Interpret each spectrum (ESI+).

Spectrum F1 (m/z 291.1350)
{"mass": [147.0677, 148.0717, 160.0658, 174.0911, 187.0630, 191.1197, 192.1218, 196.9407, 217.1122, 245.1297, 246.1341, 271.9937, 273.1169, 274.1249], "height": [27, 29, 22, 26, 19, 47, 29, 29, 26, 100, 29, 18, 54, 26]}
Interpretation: Likely O=C(O)CCC(=O)N1CC2CC(C1)c1cccc(=O)n1C2 (C15H18N2O4, [M+H]+). Estimated probability 0.71. tR 188 s.
Peaks: 174.0911 = C11H12NO+; 191.1197 = C11H15N2O+ (*N1CC2CC(C1)c1cccc(=O)n1C2); 245.1297 = C14H17N2O2+
Candidates for C15H18N2O4 [M+H]+, with the chance of each: O=C(O)CCC(=O)N1CC2CC(C1)c1cccc(=O)n1C2 0.71; not listed 0.29

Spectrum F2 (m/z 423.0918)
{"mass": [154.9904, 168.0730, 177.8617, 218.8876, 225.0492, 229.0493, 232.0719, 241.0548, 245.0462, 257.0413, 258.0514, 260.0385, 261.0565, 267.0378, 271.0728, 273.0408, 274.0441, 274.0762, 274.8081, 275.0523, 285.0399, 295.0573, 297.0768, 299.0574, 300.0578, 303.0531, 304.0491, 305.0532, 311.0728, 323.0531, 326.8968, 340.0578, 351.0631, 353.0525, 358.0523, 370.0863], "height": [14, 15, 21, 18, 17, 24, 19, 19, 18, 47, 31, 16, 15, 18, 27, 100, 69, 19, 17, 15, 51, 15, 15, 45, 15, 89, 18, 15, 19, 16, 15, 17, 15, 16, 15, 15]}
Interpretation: [M+H]+ of C19H18O11; probably Mangiferin, O=c1c2cc(O)c(O)cc2oc2cc(O)c(C3OC(CO)C(O)C(O)C3O)c(O)c12 or a near isomer. Estimated probability 0.89. tR 196 s.
Peaks: 229.0493 = C13H9O4+; 241.0548 = C7H13O9+; 245.0462 = C13H9O5+; 261.0565 = C17H9O3+; 267.0378 = C8H11O10+; 273.0408 = C14H9O6+; 285.0399 = C15H9O6+; 297.0768 = C17H13O5+; 299.0574 = C16H11O6+; 303.0531 = C15H11O7+; 305.0532 = C11H13O10+; 323.0531 = C18H11O6+; 353.0525 = C15H13O10+
Candidates for C19H18O11 [M+H]+, with the chance of each: Mangiferin, O=c1c2cc(O)c(O)cc2oc2cc(O)c(C3OC(CO)C(O)C(O)C3O)c(O)c12 0.25; O=c1c2c(O)cc(O)cc2oc2cc(O)c(C3OC(CO)C(O)C(O)C3O)c(O)c12 0.14; Isomangiferin, O=c1c2cc(O)c(O)cc2oc2c(C3OC(CO)C(O)C(O)C3O)c(O)cc(O)c12 0.10; O=c1c2cc(O)c(C3OC(CO)C(O)C(O)C3O)c(O)c2oc2c(O)ccc(O)c12 0.07; not listed 0.44

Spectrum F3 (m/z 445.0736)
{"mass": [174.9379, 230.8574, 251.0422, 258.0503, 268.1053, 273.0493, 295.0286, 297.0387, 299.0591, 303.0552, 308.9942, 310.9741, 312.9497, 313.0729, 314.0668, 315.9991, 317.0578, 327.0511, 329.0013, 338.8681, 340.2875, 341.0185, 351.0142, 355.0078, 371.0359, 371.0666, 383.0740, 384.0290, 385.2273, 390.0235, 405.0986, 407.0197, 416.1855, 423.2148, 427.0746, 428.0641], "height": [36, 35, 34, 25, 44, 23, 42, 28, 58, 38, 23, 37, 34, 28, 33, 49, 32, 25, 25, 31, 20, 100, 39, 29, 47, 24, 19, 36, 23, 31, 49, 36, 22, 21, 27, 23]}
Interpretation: Ion formula C19H18NaO11+; adduct and structure open. Another ion of the same compound would help confirm this. tR 199 s.

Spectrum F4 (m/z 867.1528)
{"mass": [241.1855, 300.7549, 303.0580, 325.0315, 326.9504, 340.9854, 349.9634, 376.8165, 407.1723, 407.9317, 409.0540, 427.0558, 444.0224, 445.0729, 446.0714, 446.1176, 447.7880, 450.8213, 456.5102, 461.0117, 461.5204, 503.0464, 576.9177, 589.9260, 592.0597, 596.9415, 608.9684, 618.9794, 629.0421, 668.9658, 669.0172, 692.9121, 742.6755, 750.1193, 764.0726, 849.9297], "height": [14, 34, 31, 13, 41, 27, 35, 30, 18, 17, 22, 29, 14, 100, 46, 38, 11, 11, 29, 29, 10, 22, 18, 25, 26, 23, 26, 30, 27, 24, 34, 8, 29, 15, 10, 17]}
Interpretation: [2M+Na]+ of C19H18O11; probably Mangiferin, O=c1c2cc(O)c(O)cc2oc2cc(O)c(C3OC(CO)C(O)C(O)C3O)c(O)c12 or a near isomer. Another ion of the same compound would help confirm this. Estimated probability 0.79. tR 199 s.
Peaks: 303.0580 = C8H15O12+; 340.9854 = C5H9O17+

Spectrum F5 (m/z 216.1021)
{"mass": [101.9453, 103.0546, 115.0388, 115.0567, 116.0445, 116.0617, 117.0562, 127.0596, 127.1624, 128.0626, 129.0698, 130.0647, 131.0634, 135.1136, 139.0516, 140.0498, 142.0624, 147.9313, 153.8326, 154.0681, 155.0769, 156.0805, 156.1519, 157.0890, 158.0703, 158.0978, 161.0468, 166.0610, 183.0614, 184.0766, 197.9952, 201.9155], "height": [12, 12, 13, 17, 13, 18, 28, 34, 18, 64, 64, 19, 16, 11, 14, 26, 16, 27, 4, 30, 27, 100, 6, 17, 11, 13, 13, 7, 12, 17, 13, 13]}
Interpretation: Likely formula C13H13NO2 ([M+H]+, ion C13H14NO2+). Estimated probability 0.84. tR 210 s.
Peaks: 103.0546 = C8H7+; 129.0698 = C10H9+; 140.0498 = C10H6N+; 156.0805 = C11H10N+; 158.0978 = C11H12N+; 184.0766 = C12H10NO+

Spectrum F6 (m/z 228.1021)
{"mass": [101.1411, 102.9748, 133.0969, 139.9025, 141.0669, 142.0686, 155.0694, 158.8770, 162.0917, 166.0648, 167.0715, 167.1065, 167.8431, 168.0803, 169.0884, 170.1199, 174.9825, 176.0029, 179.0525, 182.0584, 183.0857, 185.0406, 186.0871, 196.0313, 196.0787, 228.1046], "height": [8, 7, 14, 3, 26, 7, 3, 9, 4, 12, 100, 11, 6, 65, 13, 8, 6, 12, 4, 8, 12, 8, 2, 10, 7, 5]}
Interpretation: Likely formula C14H13NO2 ([M+H]+, ion C14H14NO2+). Estimated probability 0.86. tR 212 s.
Peaks: 166.0648 = C12H8N+; 168.0803 = C12H10N+; 182.0584 = C12H8NO+; 228.1046 = precursor

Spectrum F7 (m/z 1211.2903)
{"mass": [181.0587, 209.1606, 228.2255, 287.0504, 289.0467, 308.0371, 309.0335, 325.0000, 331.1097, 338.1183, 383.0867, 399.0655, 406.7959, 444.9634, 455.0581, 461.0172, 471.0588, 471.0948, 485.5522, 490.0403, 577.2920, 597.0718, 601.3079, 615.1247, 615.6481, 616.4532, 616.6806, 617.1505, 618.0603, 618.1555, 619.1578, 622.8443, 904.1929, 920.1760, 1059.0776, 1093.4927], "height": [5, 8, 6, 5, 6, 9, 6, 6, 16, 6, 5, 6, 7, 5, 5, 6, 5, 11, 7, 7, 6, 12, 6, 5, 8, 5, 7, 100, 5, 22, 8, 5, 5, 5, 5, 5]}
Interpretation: Ion formula C54H60NaO30+; adduct and structure open. Another ion of the same compound would help confirm this. Much of the strong signal is not assigned to this ion. tR 222 s.

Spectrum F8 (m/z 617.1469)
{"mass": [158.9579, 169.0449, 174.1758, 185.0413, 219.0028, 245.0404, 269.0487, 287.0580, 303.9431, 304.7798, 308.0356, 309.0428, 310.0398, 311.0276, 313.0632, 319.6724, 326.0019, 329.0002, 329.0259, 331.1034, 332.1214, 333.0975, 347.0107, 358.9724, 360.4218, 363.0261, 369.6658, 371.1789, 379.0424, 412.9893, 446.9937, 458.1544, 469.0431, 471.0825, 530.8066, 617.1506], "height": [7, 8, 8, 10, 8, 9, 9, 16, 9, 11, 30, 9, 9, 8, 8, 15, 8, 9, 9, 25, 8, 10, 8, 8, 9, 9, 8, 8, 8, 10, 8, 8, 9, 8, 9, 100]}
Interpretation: [M+Na]+ of C27H30O15; a weak lead is kaempferol-3-O-rutinoside, CC1OC(OCC2OC(Oc3c(-c4ccc(O)cc4)oc4cc(O)cc(O)c4c3=O)C(O)C(O)C2O)C(O)C(O)C1O or something close to it. Likely class: Flavonoids. Estimated probability 0.57. tR 223 s.
Peaks: 287.0580 = C15H11O6+; 311.0276 = C9H11O12+; 379.0424 = C18H12NaO8+; 469.0431 = C20H14NaO12+; 471.0825 = C19H19O14+; 617.1506 = precursor
Candidates for C27H30O15 [M+Na]+, with the chance of each: kaempferol-3-O-rutinoside, CC1OC(OCC2OC(Oc3c(-c4ccc(O)cc4)oc4cc(O)cc(O)c4c3=O)C(O)C(O)C2O)C(O)C(O)C1O 0.57; not listed 0.43

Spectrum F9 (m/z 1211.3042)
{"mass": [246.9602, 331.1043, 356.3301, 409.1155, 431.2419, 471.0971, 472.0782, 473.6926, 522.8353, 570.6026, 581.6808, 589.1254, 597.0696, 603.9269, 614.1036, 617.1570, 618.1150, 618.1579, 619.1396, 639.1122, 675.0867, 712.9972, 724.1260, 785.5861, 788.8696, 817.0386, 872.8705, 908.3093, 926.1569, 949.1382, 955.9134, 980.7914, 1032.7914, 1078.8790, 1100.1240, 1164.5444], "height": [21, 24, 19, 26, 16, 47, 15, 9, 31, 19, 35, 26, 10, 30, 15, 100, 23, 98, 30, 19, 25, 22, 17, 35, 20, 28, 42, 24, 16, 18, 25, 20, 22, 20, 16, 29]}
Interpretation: Ion formula C54H60NaO30+; adduct and structure open. Another ion of the same compound would help confirm this. Much of the strong signal is not assigned to this ion. tR 224 s.

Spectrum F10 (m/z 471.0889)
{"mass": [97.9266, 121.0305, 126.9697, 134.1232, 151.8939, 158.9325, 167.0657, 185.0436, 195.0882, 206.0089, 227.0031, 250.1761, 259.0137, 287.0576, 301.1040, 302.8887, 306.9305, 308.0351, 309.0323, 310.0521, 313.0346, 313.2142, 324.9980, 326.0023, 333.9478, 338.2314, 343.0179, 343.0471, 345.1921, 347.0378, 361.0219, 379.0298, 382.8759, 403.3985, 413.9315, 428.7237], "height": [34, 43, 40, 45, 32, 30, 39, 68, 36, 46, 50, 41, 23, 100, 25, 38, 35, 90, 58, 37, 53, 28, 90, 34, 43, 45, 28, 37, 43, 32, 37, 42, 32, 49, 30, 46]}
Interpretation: Ion formula C21H20NaO11+; adduct and structure open. tR 225 s.

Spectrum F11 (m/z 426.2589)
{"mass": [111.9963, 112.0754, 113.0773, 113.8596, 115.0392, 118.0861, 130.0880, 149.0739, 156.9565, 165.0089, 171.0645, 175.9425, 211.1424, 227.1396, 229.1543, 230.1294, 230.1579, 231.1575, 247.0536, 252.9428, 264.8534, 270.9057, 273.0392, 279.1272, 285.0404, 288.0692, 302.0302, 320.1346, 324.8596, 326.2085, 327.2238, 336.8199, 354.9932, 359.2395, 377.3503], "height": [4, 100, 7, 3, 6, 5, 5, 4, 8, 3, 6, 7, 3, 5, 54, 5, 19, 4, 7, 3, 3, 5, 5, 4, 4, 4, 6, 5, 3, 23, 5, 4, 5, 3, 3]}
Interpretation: Ion formula probably C21H36N3O6+. Estimated probability 0.58. tR 250 s.
Peaks: 112.0754 = C6H10NO+; 115.0392 = C5H7O3+; 118.0861 = C5H12NO2+; 130.0880 = C6H12NO2+; 171.0645 = C8H11O4+; 227.1396 = C11H19N2O3+; 229.1543 = C11H21N2O3+; 230.1294 = C13H16N3O+; 326.2085 = C16H28N3O4+
Candidates for C21H35N3O6 [M+H]+, with the chance of each: CC(C)C(NC(=O)C1CCN(C(=O)C2CCCN2C(=O)OC(C)(C)C)CC1)C(=O)O 0.38; not listed 0.62

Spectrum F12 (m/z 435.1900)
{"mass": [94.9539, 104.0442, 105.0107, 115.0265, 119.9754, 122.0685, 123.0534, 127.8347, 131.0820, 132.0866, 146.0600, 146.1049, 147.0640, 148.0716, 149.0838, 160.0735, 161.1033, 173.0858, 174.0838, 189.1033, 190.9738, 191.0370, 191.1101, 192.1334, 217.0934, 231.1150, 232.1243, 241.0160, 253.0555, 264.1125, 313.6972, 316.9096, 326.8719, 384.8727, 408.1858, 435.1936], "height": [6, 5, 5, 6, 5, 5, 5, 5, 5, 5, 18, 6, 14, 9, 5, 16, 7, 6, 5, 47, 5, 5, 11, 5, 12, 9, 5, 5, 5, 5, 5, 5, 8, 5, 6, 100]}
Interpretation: Ion formula probably C25H27N2O5+. Likely class: Lupin alkaloids. Estimated probability 0.87. tR 254 s.
Peaks: 131.0820 = C5H11N2O2+; 146.0600 = C9H8NO+; 147.0640 = C6H11O4+; 189.1033 = C11H13N2O+; 408.1858 = C24H26NO5+; 435.1936 = precursor

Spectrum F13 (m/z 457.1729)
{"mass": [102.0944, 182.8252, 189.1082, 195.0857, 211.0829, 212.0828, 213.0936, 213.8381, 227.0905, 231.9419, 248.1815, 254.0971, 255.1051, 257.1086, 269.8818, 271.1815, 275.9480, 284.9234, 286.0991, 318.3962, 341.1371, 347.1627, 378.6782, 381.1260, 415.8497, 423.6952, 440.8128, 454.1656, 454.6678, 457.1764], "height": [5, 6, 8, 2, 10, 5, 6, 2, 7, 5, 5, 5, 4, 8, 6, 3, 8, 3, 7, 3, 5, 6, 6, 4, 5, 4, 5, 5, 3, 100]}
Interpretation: Ion formula C25H26N2NaO5+; adduct and structure open. Another ion of the same compound would help confirm this. tR 256 s.

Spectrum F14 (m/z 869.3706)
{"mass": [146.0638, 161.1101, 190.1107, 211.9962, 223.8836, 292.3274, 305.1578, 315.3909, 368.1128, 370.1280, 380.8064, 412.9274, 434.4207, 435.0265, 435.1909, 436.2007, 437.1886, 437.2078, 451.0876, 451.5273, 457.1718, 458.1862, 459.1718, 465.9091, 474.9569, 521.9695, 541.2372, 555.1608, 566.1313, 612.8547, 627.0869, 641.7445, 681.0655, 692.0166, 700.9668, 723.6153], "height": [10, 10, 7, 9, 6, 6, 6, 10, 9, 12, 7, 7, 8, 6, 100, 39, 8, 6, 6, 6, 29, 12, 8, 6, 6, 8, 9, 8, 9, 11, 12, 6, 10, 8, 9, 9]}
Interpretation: Likely formula C25H26N2O5 ([2M+H]+, ion C50H53N4O10+). Another ion of the same compound would help confirm this. Estimated probability 0.71. tR 259 s.

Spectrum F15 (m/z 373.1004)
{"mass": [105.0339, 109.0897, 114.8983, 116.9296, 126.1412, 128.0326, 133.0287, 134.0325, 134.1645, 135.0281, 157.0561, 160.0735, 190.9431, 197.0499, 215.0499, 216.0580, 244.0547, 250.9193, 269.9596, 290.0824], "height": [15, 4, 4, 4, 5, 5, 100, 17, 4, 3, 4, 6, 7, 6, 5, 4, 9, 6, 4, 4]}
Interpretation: Tentatively O=C1OC(N2C(=O)CCC2C(=O)Nc2ccc(F)c(F)c2)c2ccccc21 (C19H14F2N2O4, [M+H]+). Likely class: Carboxylic acids and derivatives. Estimated probability 0.56. tR 260 s.
Peaks: 128.0326 = C6H4F2N+
Candidates for C19H14F2N2O4 [M+H]+, with the chance of each: O=C1OC(N2C(=O)CCC2C(=O)Nc2ccc(F)c(F)c2)c2ccccc21 0.56; O=C1OC(N2C(=O)CCC2C(=O)Nc2ccc(F)cc2F)c2ccccc21 0.27; not listed 0.17

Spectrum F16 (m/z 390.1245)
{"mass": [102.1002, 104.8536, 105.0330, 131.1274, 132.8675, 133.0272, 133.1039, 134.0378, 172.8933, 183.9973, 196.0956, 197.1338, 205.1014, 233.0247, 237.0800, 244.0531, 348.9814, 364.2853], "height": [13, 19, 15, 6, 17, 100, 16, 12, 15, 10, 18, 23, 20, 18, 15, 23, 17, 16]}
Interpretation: [M+NH4]+ of C19H14F2N2O4; probably O=C1OC(N2C(=O)CCC2C(=O)Nc2ccc(F)c(F)c2)c2ccccc21 or a near isomer. This scan alone may not settle the call. Estimated probability 0.74. tR 265 s.
Peaks: 105.0330 = C7H5O+; 233.0247 = C12H6FO4+
Candidates for C19H14F2N2O4 [M+NH4]+, with the chance of each: O=C1OC(N2C(=O)CCC2C(=O)Nc2ccc(F)c(F)c2)c2ccccc21 0.27; O=C1OC(N2C(=O)CCC2C(=O)Nc2ccc(F)cc2F)c2ccccc21 0.05; not listed 0.68

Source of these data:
Instrument: maXis
Study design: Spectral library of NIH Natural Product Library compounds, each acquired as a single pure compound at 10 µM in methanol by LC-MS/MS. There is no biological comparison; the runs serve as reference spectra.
Sample: material: natural product library compound MLS002695239; run type: standard; method: Bruker maXis qTOF, positive ESI, C18 reversed phase LC-MS/MS
Data set: NIH Natural Products Library
